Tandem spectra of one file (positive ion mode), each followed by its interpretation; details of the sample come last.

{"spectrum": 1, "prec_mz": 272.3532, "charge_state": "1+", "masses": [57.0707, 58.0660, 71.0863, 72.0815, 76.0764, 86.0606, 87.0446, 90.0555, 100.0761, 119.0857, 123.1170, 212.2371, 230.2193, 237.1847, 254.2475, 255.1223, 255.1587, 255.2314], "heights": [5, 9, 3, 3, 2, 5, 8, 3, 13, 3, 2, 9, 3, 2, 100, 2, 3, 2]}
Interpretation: Low-mass fragments fit 58.0660 C3H8N+. Collision energy 25.

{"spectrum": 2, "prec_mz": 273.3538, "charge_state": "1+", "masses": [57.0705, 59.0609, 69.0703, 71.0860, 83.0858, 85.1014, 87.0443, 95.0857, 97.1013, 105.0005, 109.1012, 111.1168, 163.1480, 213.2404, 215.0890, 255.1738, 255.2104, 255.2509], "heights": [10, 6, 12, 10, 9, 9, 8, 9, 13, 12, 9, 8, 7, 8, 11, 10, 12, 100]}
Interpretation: Low-mass fragments fit 71.0860 C5H11+, 69.0703 C5H9+, 59.0609 C2H7N2+, 57.0705 C4H9+. Collision energy 25.

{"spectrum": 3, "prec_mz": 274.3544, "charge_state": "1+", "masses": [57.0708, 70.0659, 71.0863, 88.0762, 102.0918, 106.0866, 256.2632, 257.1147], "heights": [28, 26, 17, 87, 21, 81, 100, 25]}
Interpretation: Low-mass fragments fit 71.0863 C5H11+, 70.0659 C4H8N+, 57.0708 C4H9+. Collision energy 25.

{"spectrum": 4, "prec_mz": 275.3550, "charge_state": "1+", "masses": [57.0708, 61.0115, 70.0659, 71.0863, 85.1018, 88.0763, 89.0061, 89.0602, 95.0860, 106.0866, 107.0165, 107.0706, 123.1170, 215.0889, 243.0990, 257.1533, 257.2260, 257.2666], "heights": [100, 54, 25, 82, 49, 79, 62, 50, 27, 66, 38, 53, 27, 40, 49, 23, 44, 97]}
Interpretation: Low-mass fragments fit 71.0863 C5H11+, 70.0659 C4H8N+. Collision energy 25.

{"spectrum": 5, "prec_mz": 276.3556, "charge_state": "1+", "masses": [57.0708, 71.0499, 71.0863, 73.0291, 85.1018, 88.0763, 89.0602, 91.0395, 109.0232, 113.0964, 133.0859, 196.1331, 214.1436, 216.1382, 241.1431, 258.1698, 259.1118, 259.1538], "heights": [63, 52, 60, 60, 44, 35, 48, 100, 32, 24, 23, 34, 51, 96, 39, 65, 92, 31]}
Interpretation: Low-mass fragments fit 73.0291 C3H5O2+, 71.0863 C5H11+, 71.0499 C4H7O+. Collision energy 25.

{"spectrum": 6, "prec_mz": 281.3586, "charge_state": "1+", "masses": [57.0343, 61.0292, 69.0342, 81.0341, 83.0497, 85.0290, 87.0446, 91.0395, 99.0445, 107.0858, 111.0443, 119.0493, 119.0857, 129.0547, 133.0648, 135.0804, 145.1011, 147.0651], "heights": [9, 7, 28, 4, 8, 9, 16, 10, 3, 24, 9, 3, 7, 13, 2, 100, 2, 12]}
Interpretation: Low-mass fragments fit 69.0342 C4H5O+, 61.0292 C2H5O2+, 57.0343 C3H5O+. Collision energy 25.

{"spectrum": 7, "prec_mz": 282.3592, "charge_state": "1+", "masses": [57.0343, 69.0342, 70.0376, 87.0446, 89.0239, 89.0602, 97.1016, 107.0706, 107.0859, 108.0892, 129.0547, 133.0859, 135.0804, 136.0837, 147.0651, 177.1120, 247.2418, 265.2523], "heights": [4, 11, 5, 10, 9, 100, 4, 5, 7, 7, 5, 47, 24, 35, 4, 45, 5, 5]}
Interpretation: Low-mass fragments fit 69.0342 C4H5O+. Collision energy 25.

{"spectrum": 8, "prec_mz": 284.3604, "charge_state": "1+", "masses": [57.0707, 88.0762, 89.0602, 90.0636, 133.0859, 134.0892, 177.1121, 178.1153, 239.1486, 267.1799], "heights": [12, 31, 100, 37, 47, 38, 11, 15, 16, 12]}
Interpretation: Low-mass fragments fit 57.0707 C4H9+. Collision energy 25.

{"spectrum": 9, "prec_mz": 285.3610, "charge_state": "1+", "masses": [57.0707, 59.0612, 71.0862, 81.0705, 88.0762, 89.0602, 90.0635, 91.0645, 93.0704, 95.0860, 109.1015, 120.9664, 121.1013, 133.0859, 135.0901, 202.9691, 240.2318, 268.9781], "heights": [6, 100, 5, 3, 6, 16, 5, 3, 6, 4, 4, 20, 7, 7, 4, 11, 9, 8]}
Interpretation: Low-mass fragments fit 71.0862 C5H11+, 59.0612 C2H7N2+, 57.0707 C4H9+. Collision energy 25.

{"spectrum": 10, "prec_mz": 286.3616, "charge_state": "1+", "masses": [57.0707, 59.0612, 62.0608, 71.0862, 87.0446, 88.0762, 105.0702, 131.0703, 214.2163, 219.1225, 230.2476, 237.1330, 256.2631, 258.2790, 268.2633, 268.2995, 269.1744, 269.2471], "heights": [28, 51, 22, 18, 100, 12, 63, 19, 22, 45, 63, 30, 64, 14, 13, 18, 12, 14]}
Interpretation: Low-mass fragments fit 71.0862 C5H11+, 62.0608 C2H8NO+, 59.0612 C2H7N2+, 57.0707 C4H9+. Collision energy 25.

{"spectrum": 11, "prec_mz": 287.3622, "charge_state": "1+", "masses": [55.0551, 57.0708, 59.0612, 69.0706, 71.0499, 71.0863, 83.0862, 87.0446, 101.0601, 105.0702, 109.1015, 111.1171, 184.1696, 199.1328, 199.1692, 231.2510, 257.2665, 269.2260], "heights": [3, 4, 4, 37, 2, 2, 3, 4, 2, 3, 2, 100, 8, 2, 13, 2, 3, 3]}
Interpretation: Low-mass fragments fit 69.0706 C5H9+. Collision energy 25.

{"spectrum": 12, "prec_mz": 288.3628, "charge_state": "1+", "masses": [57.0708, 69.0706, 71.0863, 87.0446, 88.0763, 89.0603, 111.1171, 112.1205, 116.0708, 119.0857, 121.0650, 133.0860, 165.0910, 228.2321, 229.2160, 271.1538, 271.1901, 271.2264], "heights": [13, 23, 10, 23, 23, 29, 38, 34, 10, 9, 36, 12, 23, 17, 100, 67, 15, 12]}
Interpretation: Low-mass fragments fit 88.0763 C4H10NO+, 87.0446 C4H7O2+, 71.0863 C5H11+, 69.0706 C5H9+, 57.0708 C4H9+. Collision energy 25.

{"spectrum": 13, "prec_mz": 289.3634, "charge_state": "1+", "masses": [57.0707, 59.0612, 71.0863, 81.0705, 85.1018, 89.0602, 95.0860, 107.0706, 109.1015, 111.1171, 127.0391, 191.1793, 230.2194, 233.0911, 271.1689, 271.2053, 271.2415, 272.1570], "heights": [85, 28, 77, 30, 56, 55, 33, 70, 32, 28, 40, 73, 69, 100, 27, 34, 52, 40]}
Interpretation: Low-mass fragments fit 89.0602 C4H9O2+, 85.1018 C6H13+, 81.0705 C6H9+, 71.0863 C5H11+, 59.0612 C2H7N2+, 57.0707 C4H9+. Collision energy 25.

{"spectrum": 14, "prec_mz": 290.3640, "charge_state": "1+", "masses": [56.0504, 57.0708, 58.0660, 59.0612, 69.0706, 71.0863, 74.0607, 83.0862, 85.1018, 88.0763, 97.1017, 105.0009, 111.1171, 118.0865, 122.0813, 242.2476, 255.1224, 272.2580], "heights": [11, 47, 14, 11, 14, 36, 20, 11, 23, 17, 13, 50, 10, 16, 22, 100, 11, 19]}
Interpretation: Low-mass fragments fit 88.0763 C4H10NO+, 85.1018 C6H13+, 83.0862 C6H11+, 74.0607 C3H8NO+, 71.0863 C5H11+, 69.0706 C5H9+, 59.0612 C2H7N2+, 58.0660 C3H8N+. Collision energy 25.

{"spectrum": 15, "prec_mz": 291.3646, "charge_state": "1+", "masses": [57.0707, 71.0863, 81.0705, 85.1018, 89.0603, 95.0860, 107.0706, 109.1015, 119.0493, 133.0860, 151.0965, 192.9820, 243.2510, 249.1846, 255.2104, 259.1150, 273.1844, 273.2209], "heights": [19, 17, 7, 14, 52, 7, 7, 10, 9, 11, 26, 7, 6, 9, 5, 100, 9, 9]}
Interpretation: Low-mass fragments fit 89.0603 C4H9O2+, 85.1018 C6H13+, 81.0705 C6H9+, 71.0863 C5H11+, 57.0707 C4H9+. Collision energy 25.

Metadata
Sample origin: Mus musculus
Acquired on: Thermo Q Exactive Plus Orbitrap
Time: 12 weeks
Material: liver
Dose: 100 mg/kg body weight weekly
Treatment: 50 nm polystyrene nanoplastic
Run details: chromatography: None (Direct infusion); condition: 50 nm
Project: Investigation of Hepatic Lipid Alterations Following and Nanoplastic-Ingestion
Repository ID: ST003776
